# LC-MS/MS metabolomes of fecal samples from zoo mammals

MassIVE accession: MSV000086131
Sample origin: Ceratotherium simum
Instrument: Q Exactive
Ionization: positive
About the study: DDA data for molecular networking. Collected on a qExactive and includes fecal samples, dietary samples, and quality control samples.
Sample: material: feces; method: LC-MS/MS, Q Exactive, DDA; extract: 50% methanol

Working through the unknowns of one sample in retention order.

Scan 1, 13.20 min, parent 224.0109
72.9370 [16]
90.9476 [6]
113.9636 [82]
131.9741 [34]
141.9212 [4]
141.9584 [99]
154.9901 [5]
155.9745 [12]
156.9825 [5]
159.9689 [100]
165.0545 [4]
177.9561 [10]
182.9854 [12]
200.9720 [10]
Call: Reads as inorganic or metal-containing ion.

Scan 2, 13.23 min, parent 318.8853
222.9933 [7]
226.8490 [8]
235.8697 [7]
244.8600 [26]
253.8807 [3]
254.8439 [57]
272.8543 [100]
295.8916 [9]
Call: Reads as inorganic or metal-containing ion.

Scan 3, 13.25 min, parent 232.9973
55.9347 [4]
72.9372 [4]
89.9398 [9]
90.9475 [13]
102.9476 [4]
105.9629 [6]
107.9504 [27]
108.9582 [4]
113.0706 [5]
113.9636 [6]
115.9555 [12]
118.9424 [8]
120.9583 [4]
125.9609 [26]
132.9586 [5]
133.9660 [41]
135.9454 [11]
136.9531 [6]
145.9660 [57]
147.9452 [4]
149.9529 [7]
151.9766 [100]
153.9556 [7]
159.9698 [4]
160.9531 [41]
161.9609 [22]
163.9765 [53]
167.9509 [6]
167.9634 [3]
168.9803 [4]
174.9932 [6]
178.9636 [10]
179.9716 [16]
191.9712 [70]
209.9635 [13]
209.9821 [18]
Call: Reads as inorganic or metal-containing ion.

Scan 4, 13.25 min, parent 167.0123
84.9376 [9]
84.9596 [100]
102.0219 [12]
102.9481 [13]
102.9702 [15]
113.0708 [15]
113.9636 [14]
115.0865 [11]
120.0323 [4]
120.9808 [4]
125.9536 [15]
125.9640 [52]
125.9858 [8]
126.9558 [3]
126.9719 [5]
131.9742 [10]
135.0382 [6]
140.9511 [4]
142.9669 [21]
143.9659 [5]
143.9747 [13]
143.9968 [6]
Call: Reads as inorganic or metal-containing ion.

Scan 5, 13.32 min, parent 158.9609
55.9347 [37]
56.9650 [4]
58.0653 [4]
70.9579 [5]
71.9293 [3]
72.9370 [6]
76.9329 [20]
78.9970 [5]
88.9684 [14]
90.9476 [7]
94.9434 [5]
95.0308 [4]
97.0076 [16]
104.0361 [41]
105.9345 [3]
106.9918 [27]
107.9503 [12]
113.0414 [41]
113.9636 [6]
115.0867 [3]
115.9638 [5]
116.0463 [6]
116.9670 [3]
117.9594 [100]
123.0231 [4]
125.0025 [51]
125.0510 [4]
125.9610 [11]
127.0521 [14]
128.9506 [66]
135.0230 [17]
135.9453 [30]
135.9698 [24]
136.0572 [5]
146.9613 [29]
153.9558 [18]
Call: Reads as inorganic or metal-containing ion. A better scan would help confirm this.

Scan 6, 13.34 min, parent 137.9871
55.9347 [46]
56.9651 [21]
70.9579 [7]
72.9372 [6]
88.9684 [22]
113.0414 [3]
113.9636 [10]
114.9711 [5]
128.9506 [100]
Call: Reads as inorganic or metal-containing ion.

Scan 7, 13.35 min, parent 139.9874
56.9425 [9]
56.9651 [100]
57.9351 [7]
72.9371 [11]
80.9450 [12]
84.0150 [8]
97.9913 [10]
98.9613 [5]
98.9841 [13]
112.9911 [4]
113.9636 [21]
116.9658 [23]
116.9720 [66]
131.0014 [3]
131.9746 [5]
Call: Reads as inorganic or metal-containing ion.

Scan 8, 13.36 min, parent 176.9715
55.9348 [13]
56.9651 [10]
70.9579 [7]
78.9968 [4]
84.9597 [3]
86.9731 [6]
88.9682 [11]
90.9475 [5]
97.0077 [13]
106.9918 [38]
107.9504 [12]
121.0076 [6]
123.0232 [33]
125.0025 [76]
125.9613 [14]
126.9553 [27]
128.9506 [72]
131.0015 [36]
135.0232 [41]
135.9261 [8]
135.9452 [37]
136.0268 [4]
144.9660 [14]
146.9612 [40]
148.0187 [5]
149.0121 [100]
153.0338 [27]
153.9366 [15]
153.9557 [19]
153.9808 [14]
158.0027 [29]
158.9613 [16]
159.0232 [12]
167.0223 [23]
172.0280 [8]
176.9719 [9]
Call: Reads as inorganic or metal-containing ion. A better scan would help confirm this.

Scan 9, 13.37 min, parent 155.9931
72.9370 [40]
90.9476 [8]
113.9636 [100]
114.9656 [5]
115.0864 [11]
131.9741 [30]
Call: Reads as inorganic or metal-containing ion.

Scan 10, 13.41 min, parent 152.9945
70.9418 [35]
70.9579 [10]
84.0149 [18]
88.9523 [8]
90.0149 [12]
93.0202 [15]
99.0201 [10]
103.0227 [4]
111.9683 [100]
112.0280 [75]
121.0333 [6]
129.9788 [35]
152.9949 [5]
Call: Reads as inorganic or metal-containing ion. A better scan would help confirm this.

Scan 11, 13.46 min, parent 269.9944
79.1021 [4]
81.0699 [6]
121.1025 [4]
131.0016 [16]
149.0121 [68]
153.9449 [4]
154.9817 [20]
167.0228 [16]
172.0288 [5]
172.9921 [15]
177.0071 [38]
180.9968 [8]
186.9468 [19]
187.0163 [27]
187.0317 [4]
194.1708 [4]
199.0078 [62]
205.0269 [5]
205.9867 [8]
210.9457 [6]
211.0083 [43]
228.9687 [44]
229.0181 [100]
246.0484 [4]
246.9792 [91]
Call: Reads as iron adduct ion (FeC11H8N3O2+).

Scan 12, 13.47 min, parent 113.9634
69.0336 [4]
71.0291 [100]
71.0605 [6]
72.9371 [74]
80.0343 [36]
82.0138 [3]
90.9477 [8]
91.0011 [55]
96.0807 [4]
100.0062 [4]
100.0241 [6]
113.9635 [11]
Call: Reads as iron adduct ion (FeC2H4NO+). A better scan would help confirm this.

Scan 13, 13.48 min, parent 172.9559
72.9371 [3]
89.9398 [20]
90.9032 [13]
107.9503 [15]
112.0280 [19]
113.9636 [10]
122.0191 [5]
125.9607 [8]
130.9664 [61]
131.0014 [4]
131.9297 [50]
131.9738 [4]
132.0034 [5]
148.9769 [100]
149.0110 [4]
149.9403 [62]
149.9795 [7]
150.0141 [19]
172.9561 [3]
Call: Reads as inorganic or metal-containing ion.

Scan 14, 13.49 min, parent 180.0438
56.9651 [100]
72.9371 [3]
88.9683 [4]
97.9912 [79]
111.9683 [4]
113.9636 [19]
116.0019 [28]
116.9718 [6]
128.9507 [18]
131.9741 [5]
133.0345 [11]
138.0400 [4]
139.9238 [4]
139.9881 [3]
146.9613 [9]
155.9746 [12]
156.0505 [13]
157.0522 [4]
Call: Reads as calcium adduct ion (CaC6H10N3O+).

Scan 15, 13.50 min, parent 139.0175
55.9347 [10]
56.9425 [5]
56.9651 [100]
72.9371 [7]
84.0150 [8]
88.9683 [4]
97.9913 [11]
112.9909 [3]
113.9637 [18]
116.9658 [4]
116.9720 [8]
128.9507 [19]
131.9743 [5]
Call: Reads as calcium adduct ion (CaC4H7N2O+).

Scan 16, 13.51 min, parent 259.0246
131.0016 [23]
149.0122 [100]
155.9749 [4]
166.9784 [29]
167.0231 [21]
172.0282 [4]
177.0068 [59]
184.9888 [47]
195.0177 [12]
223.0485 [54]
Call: Reads as metal adduct ion.
